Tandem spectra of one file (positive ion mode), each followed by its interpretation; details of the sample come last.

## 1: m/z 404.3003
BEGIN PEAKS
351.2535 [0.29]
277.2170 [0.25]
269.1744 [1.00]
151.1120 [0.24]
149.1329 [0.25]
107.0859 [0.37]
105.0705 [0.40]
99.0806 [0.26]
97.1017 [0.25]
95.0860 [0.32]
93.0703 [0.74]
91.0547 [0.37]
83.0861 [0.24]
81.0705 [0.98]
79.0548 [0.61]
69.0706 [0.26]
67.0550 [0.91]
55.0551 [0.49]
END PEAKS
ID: Likely formula C21H38O6 ([M+NH4]+, ion C21H42NO6+). (p = 0.94). Energy setting: 27.5.
Peak assignments: 55.0551 C4H7+; 67.0550 C5H7+; 69.0706 C5H9+; 79.0548 C6H7+; 81.0705 C6H9+; 83.0861 C6H11+; 91.0547 C7H7+; 93.0703 C7H9+; 95.0860 C7H11+; 97.1017 C7H13+; 99.0806 C6H11O+; 105.0705 C8H9+; 107.0859 C8H11+; 149.1329 C11H17+; 151.1120 C10H15O+; 277.2170 C18H29O2+ loss of C3H13NO4; 351.2535 C21H35O4+ loss of 2 H2O + NH3

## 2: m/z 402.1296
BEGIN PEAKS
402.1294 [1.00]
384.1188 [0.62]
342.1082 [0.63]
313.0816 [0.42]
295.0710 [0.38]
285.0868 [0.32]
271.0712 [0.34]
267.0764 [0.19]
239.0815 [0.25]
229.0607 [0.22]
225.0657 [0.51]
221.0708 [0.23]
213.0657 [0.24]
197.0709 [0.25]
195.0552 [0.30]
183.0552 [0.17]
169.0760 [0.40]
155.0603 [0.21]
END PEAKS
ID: Likely formula C19H19N3O7 ([M+H]+, ion C19H20N3O7+). Likely class: Harmala alkaloids. (p = 0.89). Energy setting: 27.5.
Peak assignments: 155.0603 C10H7N2+; 169.0760 C11H9N2+; 183.0552 C11H7N2O+; 195.0552 C12H7N2O+; 197.0709 C12H9N2O+; 213.0657 C12H9N2O2+ loss of C7H11NO5; 221.0708 C14H9N2O+ loss of C5H11NO6; 225.0657 C13H9N2O2+ loss of C6H11NO5; 229.0607 C12H9N2O3+ loss of C7H11NO4; 239.0815 C14H11N2O2+ loss of C5H9NO5; 267.0764 C15H11N2O3+ loss of C4H9NO4; 271.0712 C14H11N2O4+ loss of C5H9NO3; 285.0868 C15H13N2O4+ loss of C4H7NO3; 295.0710 C16H11N2O4+ loss of C3H9NO3; 313.0816 C16H13N2O5+ loss of C3H7NO2; 342.1082 C17H16N3O5+ loss of C2H4O2; 384.1188 C19H18N3O6+ loss of H2O; 402.1294 C19H20N3O7+ precursor

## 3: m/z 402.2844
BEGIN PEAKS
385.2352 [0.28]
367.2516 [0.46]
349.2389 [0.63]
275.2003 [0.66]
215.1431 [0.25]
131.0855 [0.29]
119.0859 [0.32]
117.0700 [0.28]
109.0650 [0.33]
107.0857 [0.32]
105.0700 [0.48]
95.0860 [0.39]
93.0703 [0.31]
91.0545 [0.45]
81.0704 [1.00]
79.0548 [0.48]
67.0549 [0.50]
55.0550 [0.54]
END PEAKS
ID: A weak lead: MG 18:3;O2, C21H36O6, [M+NH4]+. (p = 0.52). Energy setting: 27.5.
Peak assignments: 55.0550 C4H7+; 67.0549 C5H7+; 79.0548 C6H7+; 81.0704 C6H9+; 91.0545 C7H7+; 93.0703 C7H9+; 95.0860 C7H11+; 105.0700 C8H9+; 107.0857 C8H11+; 109.0650 C7H9O+; 117.0700 C9H9+; 119.0859 C9H11+; 131.0855 C10H11+; 215.1431 C15H19O+ loss of C6H21NO5; 275.2003 C18H27O2+ loss of C3H13NO4; 349.2389 C21H33O4+ loss of 2 H2O + NH3

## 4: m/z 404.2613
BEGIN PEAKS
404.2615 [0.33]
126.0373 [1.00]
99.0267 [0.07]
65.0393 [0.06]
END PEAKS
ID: Tentative formulas, best first: C24H38NO2S+ (68% of fragment height). Top candidate: [M+H]+ of C24H37NO2S. Assuming C24H38NO2S+: fragments: 126.0373 C6H8NS+, 99.0267 C5H7S+, 65.0393 C5H5+. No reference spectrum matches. Energy setting: 27.5.

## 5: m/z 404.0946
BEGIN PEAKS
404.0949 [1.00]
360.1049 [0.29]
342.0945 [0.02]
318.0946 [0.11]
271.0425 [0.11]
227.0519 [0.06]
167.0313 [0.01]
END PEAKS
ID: Likely formula C17H19NO9 ([M+Na]+, ion C17H19NNaO9+). Energy setting: 27.5.

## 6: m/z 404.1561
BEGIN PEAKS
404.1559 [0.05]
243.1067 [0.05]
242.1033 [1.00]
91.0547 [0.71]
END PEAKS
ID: Likely formula C18H21N5O6 ([M+H]+, ion C18H22N5O6+). (p = 0.78). Energy setting: 27.5.
Peak assignments: 91.0547 C7H7+; 404.1559 C18H22N5O6+ precursor

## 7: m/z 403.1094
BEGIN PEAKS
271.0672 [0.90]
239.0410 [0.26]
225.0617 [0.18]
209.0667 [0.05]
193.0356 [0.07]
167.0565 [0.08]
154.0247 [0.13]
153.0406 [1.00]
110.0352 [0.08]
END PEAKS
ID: Mass differences fit C5H8O4 to 271.0672. Tentative formulas, best first: C14H19N4O10+ (84% of fragment height). Top candidate: [M+H]+ of C14H18N4O10. Assuming C14H19N4O10+: fragments: 167.0565 C6H7N4O2+, 154.0247 C5H4N3O3+, 110.0352 C4H4N3O+. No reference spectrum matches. Energy setting: 27.5.

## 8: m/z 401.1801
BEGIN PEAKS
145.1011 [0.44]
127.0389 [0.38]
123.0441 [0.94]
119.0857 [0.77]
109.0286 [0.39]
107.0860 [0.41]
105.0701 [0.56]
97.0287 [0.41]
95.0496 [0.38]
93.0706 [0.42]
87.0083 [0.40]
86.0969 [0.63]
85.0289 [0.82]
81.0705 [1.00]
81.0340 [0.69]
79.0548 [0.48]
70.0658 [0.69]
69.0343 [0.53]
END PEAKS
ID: Small ions: 145.1011 C11H13+, 127.0389 C6H7O3+, 123.0441 C7H7O2+, 119.0857 C9H11+, 109.0286 C6H5O2+, 107.0860 C8H11+, 105.0701 C8H9+, 97.0287 C5H5O2+, 95.0496 C6H7O+, 87.0083 C3H3O3+, 86.0969 C5H12N+, 85.0289 C4H5O2+, 81.0705 C6H9+, 81.0340 C5H5O+, 79.0548 C6H7+. Often a marker: 86.0969 (leucine or isoleucine immonium); isomers are possible. No confident formula. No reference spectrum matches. Energy setting: 27.5.

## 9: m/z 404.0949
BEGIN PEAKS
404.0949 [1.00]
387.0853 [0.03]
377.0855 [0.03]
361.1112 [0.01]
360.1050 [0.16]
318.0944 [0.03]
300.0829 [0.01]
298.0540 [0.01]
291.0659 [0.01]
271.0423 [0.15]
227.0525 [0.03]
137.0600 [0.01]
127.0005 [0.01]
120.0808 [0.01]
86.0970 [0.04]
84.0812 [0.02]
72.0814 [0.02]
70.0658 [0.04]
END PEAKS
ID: Best ion formula, uncertain: C17H19NNaO9+. (p = 0.63). Energy setting: 27.5.
Peak assignments: 70.0658 C4H8N+; 72.0814 C4H10N+; 84.0812 C5H10N+; 86.0970 C5H12N+; 120.0808 C8H10N+; 127.0005 C3H4NaO4+; 137.0600 C8H9O2+; 227.0525 C8H12NaO6+ loss of C9H7NO3; 271.0423 C9H12NaO8+ loss of C8H7NO; 298.0540 C10H13NNaO8+ loss of C7H6O; 318.0944 C13H18O9+•; 360.1050 C16H19NNaO7+ loss of CO2; 377.0855 C16H18NaO9+ loss of HCN; 404.0949 C17H19NNaO9+ precursor

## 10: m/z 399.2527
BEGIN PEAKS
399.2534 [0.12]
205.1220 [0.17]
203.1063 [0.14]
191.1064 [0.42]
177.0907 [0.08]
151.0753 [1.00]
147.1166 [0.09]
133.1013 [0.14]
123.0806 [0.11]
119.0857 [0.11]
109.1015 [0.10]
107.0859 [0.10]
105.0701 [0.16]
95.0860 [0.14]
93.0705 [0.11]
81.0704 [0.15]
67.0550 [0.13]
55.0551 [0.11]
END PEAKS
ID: Small ions: 133.1013 C10H13+, 123.0806 C8H11O+, 119.0857 C9H11+, 109.1015 C8H13+, 107.0859 C8H11+, 105.0701 C8H9+, 95.0860 C7H11+, 93.0705 C7H9+, 81.0704 C6H9+. No confident formula. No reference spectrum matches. Energy setting: 27.5.

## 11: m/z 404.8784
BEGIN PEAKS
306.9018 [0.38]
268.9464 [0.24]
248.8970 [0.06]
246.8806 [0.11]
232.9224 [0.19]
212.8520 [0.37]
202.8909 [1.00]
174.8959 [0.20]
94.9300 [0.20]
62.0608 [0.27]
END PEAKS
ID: Likely inorganic or metal-containing ion. (p = 0.65). Energy setting: 27.5.

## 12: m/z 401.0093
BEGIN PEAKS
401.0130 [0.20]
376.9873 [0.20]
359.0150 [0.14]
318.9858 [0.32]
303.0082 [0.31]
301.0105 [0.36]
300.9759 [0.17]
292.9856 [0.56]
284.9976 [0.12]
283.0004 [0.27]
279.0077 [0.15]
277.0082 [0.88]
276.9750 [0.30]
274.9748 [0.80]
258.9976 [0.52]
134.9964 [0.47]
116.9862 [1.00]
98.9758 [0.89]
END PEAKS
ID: Probably not a sample metabolite as such: calcium adduct ion, CaC13H15NO9S+. (p = 0.72). Energy setting: 27.5.

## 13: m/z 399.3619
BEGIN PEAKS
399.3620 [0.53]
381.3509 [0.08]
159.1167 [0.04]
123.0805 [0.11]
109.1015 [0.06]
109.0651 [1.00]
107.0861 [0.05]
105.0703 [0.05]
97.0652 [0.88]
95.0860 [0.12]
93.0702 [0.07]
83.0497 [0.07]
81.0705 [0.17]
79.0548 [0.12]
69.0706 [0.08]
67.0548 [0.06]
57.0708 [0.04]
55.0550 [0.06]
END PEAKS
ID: Tentatively campest-4-en-3-one, CC(C)C(C)CCC(C)C1CCC2C3CCC4=CC(=O)CCC4(C)C3CCC12C (C28H46O, [M+H]+). Likely class: Steroids and steroid derivatives. (p = 0.69). Energy setting: 27.5.
Peak assignments: 55.0550 C4H7+; 57.0708 C4H9+; 67.0548 C5H7+; 69.0706 C5H9+; 79.0548 C6H7+; 81.0705 C6H9+; 83.0497 C5H7O+; 93.0702 C7H9+; 95.0860 C7H11+; 97.0652 C6H9O+; 105.0703 C8H9+; 107.0861 C8H11+; 109.0651 C7H9O+; 109.1015 C8H13+; 123.0805 C8H11O+; 159.1167 C12H15+; 399.3620 C28H47O+ precursor
Chance of each structure for C28H46O [M+H]+: campest-4-en-3-one, CC(C)C(C)CCC(C)C1CCC2C3CCC4=CC(=O)CCC4(C)C3CCC12C 0.69; CCC(C)CCCC(C)C1CCC2C3CCC4=CC(=O)CCC4(C)C3CCC12C 0.03; something else 0.28

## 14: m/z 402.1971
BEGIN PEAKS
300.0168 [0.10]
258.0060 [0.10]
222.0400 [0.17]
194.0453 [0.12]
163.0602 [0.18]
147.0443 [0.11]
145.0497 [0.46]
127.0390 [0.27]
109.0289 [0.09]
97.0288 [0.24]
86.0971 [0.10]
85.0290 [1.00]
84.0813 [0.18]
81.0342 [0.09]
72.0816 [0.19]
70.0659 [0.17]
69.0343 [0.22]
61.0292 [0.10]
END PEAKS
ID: Best ion formula, uncertain: C15H32NO11+. (p = 0.58). Energy setting: 27.5.
Peak assignments: 61.0292 C2H5O2+; 69.0343 C4H5O+; 81.0342 C5H5O+; 85.0290 C4H5O2+; 97.0288 C5H5O2+; 109.0289 C6H5O2+; 127.0390 C6H7O3+; 145.0497 C6H9O4+; 147.0443 C9H7O2+; 163.0602 C6H11O5+; 194.0453 C9H8NO4+
Chance of each structure for C15H28O11 [M+NH4]+: CCCOC1OC(CO)C(OC2OC(CO)C(O)C(O)C2O)C(O)C1O 0.31; CCCOC1C(O)OC(CO)C(OC2OC(CO)C(O)C(O)C2O)C1O 0.04; CCCOC1OC(COC2OC(CO)C(O)C(O)C2O)C(O)C(O)C1O 0.03; something else 0.62

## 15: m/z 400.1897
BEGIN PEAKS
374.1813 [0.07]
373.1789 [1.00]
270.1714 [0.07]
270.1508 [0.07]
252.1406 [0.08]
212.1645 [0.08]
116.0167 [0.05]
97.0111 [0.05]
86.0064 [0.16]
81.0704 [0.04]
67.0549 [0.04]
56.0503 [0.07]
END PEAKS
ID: Mass differences fit HCN to 373.1789. Tentative formulas, best first: C18H30N3O5S+ (68% of fragment height). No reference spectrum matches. Energy setting: 27.5.

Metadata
Source given for the study: Passiflora edulis
Mass spectrometer: Q Exactive
Title: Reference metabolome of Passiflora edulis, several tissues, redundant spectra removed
